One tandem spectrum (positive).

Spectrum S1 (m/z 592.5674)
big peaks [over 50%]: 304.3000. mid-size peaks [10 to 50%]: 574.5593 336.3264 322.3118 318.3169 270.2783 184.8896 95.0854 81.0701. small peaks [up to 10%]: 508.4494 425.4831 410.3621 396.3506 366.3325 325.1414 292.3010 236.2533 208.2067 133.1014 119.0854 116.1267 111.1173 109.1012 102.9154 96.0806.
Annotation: Probably Cer 38:2;O2, C38H73NO3, as [M+H]+. Confidence 0.85. Observed at 13.0 min.

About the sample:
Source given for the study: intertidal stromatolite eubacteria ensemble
Acquired on: Q Exactive
Preparation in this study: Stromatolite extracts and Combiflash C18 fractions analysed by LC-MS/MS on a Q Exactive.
Setting: intertidal pool
Study: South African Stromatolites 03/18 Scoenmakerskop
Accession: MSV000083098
